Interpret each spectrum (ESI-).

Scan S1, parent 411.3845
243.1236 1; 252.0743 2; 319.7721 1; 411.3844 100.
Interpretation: Tentative composition C26H51O3-. A better scan would help confirm this. tR 15.5 min. Energy setting: 21.5.

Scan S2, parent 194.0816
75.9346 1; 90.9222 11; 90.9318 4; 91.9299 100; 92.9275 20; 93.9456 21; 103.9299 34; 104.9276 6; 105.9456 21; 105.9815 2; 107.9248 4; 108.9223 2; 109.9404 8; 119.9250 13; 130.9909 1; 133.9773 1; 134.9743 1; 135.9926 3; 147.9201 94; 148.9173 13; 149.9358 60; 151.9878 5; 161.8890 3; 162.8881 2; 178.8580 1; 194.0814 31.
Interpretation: Likely inorganic or metal-containing ion. Confidence 0.80. The spectrum may be mixed. tR 15.5 min. Energy setting: 21.5.

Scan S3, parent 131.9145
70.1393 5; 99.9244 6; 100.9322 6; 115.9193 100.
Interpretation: Likely inorganic or metal-containing ion. A better scan would help confirm this. Confidence 0.78. tR 15.5 min. Energy setting: 21.5.

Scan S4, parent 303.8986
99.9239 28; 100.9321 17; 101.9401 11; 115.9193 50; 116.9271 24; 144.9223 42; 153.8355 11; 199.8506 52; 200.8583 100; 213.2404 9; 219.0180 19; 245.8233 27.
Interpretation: Likely inorganic or metal-containing ion. Confidence 0.80. tR 15.5 min. Energy setting: 21.5.

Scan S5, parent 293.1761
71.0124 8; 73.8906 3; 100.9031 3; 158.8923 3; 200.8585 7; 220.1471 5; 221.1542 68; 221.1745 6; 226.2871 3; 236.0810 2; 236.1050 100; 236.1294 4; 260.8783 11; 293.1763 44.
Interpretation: Likely formula C17H26O4 ([M-H]-, ion C17H25O4-). A better scan would help confirm this. Confidence 0.92. tR 15.5 min. Energy setting: 21.5.
Peaks: 221.1542 = C14H21O2- (loss of C3H4O2) | 236.1050 = C13H16O4-• | 293.1763 = precursor

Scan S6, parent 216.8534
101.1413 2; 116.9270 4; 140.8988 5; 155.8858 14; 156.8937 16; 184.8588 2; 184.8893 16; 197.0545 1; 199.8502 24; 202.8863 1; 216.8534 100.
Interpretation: Likely inorganic or metal-containing ion. Confidence 0.80. tR 15.5 min. Energy setting: 21.5.

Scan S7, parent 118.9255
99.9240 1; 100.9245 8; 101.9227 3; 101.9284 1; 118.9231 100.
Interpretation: Likely inorganic or metal-containing ion. Confidence 0.80. tR 15.5 min. Energy setting: 21.5.

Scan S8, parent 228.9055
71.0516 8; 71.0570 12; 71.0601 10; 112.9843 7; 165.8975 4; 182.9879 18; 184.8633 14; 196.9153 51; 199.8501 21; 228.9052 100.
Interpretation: Likely inorganic or metal-containing ion. Confidence 0.80. tR 15.5 min. Energy setting: 21.5.

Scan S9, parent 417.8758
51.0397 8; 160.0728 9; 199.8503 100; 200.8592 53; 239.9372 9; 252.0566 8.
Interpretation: Likely inorganic or metal-containing ion. Confidence 0.65. tR 15.5 min. Energy setting: 21.5.

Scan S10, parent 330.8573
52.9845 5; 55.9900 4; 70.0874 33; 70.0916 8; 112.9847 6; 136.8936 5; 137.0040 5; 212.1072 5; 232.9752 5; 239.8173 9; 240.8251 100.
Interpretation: Likely inorganic or metal-containing ion. A better scan would help confirm this. Confidence 0.78. tR 15.5 min. Energy setting: 21.5.

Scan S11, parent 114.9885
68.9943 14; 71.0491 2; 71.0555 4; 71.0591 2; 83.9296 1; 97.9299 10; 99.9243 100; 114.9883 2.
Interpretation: Likely inorganic or metal-containing ion. A better scan would help confirm this. Confidence 0.78. The spectrum may be mixed. tR 15.5 min. Energy setting: 21.5.

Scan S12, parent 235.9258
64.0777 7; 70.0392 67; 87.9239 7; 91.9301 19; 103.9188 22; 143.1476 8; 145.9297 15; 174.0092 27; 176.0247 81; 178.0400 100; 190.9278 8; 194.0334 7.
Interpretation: Likely inorganic or metal-containing ion. A better scan would help confirm this. Confidence 0.78. tR 15.5 min. Energy setting: 21.5.

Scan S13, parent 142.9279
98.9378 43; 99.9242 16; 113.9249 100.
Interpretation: Likely inorganic or metal-containing ion. Confidence 0.80. tR 15.5 min. Energy setting: 21.5.

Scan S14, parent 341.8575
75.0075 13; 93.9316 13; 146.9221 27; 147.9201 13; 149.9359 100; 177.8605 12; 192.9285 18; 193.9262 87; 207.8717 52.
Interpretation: Likely inorganic or metal-containing ion. Confidence 0.80. tR 15.5 min. Energy setting: 21.5.

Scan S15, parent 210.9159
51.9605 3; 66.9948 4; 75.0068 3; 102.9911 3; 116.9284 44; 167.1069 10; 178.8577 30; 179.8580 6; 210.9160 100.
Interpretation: Likely inorganic or metal-containing ion. Confidence 0.80. tR 15.5 min. Energy setting: 21.5.

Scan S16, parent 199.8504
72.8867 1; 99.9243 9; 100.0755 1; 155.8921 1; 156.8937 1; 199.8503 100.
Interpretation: Likely inorganic or metal-containing ion. Confidence 0.65. tR 15.5 min. Energy setting: 21.5.

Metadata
Organism: Solanum lycopersicum
Mass spectrometer: Thermo Q Exactive Plus Orbitrap
Study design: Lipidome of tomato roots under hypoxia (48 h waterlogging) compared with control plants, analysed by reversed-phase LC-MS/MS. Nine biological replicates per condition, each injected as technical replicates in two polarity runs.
Sample: material: roots; method: C30 reversed phase, negative mode; treatment: control (no waterlogging); extract: isopropanol/chloroform/methanol lipid extraction; strain: Moneymaker
Data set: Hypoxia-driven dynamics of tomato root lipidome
